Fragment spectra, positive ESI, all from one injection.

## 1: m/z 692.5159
95.0863:15[C7H11+] 97.1030:16[C7H13+] 239.2366:25[C16H31O+] 240.2388:14 282.2770:14[C18H36NO+] 549.4847:61 550.4847:26[C34H64NO4+] 551.4979:100 552.5042:39 553.5062:14
Which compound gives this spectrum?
Ion C37H75NO8P+, likely [M+H]+ of C37H74NO8P; structure open. (p = 0.79). Retention 560 s.

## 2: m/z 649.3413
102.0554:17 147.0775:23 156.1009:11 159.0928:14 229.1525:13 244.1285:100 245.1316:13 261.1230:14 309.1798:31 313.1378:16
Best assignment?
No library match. Formula: undetermined. By mass alone: 102.0554 C4H8NO2+. Retention 271 s.

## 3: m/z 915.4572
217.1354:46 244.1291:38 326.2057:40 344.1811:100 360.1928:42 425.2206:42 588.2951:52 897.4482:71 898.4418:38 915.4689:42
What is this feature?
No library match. Formula: undetermined. Precursor loses H2O to 897.4482. Retention 286 s.

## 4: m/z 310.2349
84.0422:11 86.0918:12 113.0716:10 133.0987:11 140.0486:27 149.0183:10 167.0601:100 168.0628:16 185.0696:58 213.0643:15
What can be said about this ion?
Best ion formula, uncertain: C16H33NNaO3+. Another ion of the same compound would help confirm this. Some main peaks are unassigned, so the spectrum may be mixed. Retention 358 s.

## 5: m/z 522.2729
116.0715:11[C5H10NO2+] 185.0668:11[C6H9N4O3+] 213.0715:13[C17H9+] 266.1279:100 267.1324:23 280.1422:70 281.1460:11 294.1212:51 308.1376:28 377.1790:12
Annotation?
Best ion formula, uncertain: C28H36N5O5+. A better scan would help confirm this. (p = 0.73). Retention 363 s.

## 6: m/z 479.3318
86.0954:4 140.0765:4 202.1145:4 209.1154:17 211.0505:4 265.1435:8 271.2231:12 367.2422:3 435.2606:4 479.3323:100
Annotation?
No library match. Formula: undetermined. By mass alone: 86.0954 C5H12N+. Possible markers: 86.0954 (leucine or isoleucine immonium). Retention 517 s.

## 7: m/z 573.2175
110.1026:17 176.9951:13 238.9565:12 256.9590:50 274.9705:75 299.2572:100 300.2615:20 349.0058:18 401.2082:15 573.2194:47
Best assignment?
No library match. Formula candidates: C28H37N4O5S2+ 0.19. Retention 361 s.

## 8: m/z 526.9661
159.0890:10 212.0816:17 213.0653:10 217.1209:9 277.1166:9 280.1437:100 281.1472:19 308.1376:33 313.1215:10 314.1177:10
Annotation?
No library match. Formula: undetermined. Retention 340 s.

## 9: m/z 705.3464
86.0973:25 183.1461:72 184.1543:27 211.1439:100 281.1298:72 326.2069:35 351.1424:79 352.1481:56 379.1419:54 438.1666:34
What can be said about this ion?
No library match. Formula: undetermined. By mass alone: 86.0973 C5H12N+. Possible markers: 86.0973 (leucine or isoleucine immonium). Retention 313 s.

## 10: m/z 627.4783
323.1964:3 323.2561:22 324.2592:6 325.2332:100[C17H34NaO4+] 326.2377:23 327.2308:19 328.2355:5 405.1734:3 624.0333:16 625.0350:4
Which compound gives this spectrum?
Best ion formula, uncertain: C34H68NaO8+. (p = 0.76). Retention 435 s.

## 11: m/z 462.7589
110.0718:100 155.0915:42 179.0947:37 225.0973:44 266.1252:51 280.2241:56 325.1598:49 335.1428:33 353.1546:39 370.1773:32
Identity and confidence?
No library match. Formula: undetermined. Retention 305 s.

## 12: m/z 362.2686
80.9532:11 84.0878:14 107.0514:9 120.0812:100[C8H10N+] 127.0933:10 131.0451:13 149.0681:11 157.1012:11[C12H13+] 166.0855:19[C9H12NO2+] 302.8797:10
Which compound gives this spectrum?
Ion C22H36NO3+, likely [M+H]+ of C22H35NO3; structure open. (p = 0.80). Retention 447 s.

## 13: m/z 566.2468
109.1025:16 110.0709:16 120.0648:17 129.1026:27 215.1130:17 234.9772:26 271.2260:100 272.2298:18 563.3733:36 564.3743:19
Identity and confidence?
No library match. Formula: undetermined. By mass alone: 120.0648 C4H10NO3+, 109.1025 C8H13+. Retention 311 s.

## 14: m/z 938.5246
110.0724:22[C5H8N3+] 197.1012:7 266.1275:7 289.1473:6 426.2086:14 641.2952:10 650.3838:16 778.4429:13 922.5077:6[C41H68N11O13+ (loss of CH4)] 938.5240:100[C42H72N11O13+ (precursor)]
What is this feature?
Ion C42H72N11O13+, likely [M+H]+ of C42H71N11O13; structure open. A better scan would help confirm this. (p = 0.73). Retention 310 s.

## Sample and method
Source given for the study: environmental samples
Mass spectrometer: maXis
Preparation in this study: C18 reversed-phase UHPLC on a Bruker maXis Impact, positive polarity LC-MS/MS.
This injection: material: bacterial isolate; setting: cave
Data set: Cave Bacteria Metabolic Profiling
Keywords: Cave Bacteria
